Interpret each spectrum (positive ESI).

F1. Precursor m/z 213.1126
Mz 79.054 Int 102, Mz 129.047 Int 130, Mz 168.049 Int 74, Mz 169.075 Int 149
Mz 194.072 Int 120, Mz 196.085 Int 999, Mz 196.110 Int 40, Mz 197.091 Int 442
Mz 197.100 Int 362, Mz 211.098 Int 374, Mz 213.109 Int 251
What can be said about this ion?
Best ion formula, uncertain: C12H13N4+. This spectrum alone may not be enough to confirm it. It comes off at 1947 s.

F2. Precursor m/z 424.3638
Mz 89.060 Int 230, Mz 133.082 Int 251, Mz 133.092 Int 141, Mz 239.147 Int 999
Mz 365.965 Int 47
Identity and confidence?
Best ion formula, uncertain: C22H50NO6+. It comes off at 1932 s.

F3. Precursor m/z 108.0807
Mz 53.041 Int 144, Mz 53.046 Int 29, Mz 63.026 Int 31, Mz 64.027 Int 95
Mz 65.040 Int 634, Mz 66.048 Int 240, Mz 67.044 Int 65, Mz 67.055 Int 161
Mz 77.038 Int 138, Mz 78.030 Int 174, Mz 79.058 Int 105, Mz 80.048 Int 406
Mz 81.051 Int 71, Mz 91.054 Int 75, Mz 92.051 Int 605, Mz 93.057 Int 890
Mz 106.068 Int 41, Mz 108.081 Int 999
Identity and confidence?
Best ion formula, uncertain: C7H10N+. This spectrum alone may not be enough to confirm it. It comes off at 1948 s.

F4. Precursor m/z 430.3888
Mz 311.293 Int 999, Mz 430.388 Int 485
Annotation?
Composition C25H52NO4+; not identified further. This scan alone may not settle the call. It comes off at 1940 s.

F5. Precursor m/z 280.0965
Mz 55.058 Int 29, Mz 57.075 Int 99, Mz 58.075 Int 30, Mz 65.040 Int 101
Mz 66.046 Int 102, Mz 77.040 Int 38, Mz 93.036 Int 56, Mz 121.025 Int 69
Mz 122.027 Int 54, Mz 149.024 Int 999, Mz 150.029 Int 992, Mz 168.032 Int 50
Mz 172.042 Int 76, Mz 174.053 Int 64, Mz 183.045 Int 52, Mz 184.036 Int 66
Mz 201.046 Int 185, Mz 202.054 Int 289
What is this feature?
Best ion formula, uncertain: C18H16OP+. The selected precursor is its M+1 isotope peak. It comes off at 1953 s.

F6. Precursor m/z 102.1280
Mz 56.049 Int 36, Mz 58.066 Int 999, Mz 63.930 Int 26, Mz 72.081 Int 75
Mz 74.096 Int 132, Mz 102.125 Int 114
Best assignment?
Losses from the precursor: C2H4 to 74.096. Tentatively Triethylamine, CCN(CC)CC or a related isomer (C6H15N, [M+H]+). Class: Organonitrogen compounds. It comes off at 1950 s.
Structure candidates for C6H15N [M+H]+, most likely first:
  Triethylamine, CCN(CC)CC (0.48)
  not listed (0.52)

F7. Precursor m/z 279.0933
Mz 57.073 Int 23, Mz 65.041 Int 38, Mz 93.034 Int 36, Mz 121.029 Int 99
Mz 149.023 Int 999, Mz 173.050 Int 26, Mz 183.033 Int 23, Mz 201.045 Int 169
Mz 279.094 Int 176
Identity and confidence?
Composition C18H16OP+; not identified further. Some main peaks are unassigned, so the spectrum may be mixed. It comes off at 1952 s.

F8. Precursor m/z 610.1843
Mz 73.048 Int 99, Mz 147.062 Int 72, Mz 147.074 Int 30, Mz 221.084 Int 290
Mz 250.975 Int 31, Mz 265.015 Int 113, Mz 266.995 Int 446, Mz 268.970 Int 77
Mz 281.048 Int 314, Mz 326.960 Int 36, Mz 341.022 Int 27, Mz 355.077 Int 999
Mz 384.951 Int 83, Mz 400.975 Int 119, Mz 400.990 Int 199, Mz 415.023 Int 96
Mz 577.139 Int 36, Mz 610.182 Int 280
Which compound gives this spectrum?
Reads as siloxane background ion. It comes off at 1951 s.

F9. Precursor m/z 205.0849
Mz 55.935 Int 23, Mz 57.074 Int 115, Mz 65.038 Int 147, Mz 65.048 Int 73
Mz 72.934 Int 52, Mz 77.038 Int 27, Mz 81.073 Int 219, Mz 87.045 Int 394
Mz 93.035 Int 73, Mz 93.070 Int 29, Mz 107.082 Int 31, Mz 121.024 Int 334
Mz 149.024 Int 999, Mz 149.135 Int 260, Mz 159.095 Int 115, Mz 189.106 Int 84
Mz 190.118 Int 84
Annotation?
Losses from the precursor: C4H8 to 149.024. Composition C12H13O3+; not identified further. Class: Benzene and substituted derivatives. It comes off at 1944 s.
Structure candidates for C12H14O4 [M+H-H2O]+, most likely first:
  Monobutyl phthalate, CCCCOC(=O)c1ccccc1C(=O)O (0.30)
  not listed (0.70)

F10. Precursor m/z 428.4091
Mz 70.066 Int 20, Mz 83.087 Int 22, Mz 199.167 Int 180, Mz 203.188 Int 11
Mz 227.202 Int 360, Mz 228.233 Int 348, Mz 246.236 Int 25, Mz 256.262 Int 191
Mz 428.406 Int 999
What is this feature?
Fragments with one fitting formula: 70.066 C4H8N+. Formula candidates: C26H54NO3+, score 0.81. The first would be C26H53NO3 as [M+H]+. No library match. It comes off at 1946 s.

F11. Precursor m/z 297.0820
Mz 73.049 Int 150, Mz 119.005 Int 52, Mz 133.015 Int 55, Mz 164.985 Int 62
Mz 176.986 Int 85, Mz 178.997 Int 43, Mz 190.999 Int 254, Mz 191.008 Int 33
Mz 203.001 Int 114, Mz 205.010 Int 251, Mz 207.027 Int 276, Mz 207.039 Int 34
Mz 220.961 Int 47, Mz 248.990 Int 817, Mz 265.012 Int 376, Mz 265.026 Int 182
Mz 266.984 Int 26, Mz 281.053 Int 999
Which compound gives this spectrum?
Reads as siloxane background ion. It comes off at 1945 s.

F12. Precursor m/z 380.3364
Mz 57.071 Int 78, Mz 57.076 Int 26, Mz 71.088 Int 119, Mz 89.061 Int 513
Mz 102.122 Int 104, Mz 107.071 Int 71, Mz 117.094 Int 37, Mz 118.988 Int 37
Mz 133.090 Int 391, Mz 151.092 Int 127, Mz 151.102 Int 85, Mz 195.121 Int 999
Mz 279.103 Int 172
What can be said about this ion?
Fragments with one fitting formula: 107.071 C4H11O3+, 89.061 C4H9O2+. Formula: undetermined. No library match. It comes off at 1931 s.

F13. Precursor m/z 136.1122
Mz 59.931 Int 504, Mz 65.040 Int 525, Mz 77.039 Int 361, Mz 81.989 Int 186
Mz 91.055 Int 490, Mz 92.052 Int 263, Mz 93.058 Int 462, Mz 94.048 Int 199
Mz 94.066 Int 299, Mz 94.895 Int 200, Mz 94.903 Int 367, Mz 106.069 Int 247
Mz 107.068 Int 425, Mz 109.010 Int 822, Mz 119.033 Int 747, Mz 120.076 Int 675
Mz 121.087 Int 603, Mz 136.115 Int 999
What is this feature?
Losses from the precursor: C3H6 to 94.066, C2H7N to 91.055, C3H9N to 77.039. Fragments with one fitting formula: 91.055 C7H7+, 77.039 C6H5+, 65.040 C5H5+. Formula: undetermined. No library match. It comes off at 1953 s.

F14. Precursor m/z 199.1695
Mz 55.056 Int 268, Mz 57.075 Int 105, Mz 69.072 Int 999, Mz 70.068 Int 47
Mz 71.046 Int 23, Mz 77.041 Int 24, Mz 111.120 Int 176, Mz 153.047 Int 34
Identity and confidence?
Best ion formula, uncertain: C12H23O2+. This spectrum alone may not be enough to confirm it. Some main peaks are unassigned, so the spectrum may be mixed. It comes off at 1929 s.

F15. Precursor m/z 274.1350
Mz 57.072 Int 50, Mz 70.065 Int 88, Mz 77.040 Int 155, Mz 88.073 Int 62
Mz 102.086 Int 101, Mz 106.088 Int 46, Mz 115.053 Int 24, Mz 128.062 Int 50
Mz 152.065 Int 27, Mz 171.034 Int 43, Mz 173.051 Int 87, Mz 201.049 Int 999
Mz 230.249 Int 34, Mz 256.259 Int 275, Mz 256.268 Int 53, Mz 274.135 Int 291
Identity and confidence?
Fragments with one fitting formula: 77.040 C6H5+, 70.065 C4H8N+. Formula: undetermined. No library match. It comes off at 1950 s.

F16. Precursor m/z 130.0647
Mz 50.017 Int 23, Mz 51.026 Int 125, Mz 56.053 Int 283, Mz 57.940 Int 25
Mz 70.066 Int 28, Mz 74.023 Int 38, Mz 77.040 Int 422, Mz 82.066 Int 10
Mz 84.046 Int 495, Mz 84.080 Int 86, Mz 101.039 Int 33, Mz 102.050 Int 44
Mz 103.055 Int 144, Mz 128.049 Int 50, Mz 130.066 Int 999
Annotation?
Losses from the precursor: HCN to 103.055. Assigned ions: 103.055 C8H7+, 101.039 C8H5+. Best ion formula, uncertain: C9H8N+. Some main peaks are unassigned, so the spectrum may be mixed. It comes off at 1951 s.

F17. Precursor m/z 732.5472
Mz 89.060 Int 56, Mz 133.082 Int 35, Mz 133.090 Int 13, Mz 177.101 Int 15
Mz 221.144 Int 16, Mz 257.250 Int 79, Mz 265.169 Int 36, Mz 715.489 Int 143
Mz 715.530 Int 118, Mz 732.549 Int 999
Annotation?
Best ion formula, uncertain: C36H78NO13+. It comes off at 1942 s.

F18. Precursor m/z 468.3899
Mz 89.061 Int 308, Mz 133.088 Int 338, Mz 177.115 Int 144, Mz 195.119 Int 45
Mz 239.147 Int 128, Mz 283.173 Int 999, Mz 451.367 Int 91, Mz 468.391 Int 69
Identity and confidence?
Best ion formula, uncertain: C24H54NO7+. This scan alone may not settle the call. It comes off at 1931 s.

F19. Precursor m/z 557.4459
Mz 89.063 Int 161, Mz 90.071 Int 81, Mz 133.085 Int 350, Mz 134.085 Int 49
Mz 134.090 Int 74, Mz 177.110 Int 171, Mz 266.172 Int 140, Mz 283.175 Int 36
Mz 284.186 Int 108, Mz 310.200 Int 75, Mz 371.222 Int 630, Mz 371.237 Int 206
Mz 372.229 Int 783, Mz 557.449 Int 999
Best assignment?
Composition C28H62NO9+; not identified further. The selected precursor is its M+1 isotope peak. It comes off at 1935 s.

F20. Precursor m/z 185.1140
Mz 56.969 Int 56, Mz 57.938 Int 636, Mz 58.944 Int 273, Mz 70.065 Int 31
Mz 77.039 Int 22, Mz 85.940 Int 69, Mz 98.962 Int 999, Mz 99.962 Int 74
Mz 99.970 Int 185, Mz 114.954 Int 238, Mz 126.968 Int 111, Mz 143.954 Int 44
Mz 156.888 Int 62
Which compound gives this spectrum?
Reads as inorganic or metal-containing ion. It comes off at 1954 s.

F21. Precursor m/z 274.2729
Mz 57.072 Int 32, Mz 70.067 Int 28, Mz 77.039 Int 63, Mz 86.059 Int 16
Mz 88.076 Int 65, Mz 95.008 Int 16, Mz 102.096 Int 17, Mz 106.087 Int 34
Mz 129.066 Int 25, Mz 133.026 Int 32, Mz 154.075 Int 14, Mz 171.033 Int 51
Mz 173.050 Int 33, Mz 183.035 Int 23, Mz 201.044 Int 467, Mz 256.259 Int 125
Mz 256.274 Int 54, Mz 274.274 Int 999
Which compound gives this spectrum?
C16H36NO2+; most likely C16H32O2 as [M+NH4]+. No structure assigned. It comes off at 1944 s.

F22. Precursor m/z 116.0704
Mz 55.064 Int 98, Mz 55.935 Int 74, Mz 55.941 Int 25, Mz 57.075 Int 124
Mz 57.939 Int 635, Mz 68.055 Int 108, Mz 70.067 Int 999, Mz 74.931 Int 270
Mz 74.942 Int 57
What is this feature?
Composition C5H10NO2+; not identified further. May be an in-source fragment. Some main peaks are unassigned, so the spectrum may be mixed. It comes off at 1950 s.

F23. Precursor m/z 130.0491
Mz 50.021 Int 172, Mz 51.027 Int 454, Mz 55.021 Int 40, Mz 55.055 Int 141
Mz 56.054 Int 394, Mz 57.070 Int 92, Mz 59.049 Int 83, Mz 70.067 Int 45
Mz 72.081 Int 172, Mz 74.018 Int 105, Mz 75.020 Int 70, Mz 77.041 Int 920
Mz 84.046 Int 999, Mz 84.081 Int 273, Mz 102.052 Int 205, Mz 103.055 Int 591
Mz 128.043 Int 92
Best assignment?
Peaks explained: 59.049 C3H7O+, 55.055 C4H7+. Composition C5H8NO3+; not identified further. It comes off at 1948 s.

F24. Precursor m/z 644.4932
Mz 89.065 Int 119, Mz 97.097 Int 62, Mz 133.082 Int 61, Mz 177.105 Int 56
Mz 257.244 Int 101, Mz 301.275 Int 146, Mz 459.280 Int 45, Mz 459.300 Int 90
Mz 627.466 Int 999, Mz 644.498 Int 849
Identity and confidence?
C32H70NO11+; most likely C32H66O11 as [M+NH4]+. No structure assigned. Class: Organooxygen compounds. This scan alone may not settle the call. It comes off at 1947 s.
Structure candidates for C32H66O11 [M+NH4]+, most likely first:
  CCCCCCCCCCCCOCCOCCOCCOCCOCCOCCOCCOCCOCCOCCO (0.46)
  not listed (0.54)

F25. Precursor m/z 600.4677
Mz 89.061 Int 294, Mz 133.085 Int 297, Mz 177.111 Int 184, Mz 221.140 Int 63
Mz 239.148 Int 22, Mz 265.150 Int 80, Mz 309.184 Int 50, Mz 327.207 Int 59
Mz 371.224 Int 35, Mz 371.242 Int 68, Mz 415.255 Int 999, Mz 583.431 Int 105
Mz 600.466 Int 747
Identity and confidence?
Fragments: 415.255 C18H39O10+, 221.140 C10H21O5+, 177.111 C8H17O4+, 89.061 C4H9O2+. Likely Polidocanol, CCCCCCCCCCCCOCCOCCOCCOCCOCCOCCOCCOCCOCCO or a close isomer (C30H62O10, [M+NH4]+). Class: Organooxygen compounds. It comes off at 1932 s.
Structure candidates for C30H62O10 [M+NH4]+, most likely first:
  Polidocanol, CCCCCCCCCCCCOCCOCCOCCOCCOCCOCCOCCOCCOCCO (0.70)
  not listed (0.30)

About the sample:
Source given for the study: vinegar
MS platform: Agilent 5977B,  TripleTOF5600
Material: commercial vinegar
Data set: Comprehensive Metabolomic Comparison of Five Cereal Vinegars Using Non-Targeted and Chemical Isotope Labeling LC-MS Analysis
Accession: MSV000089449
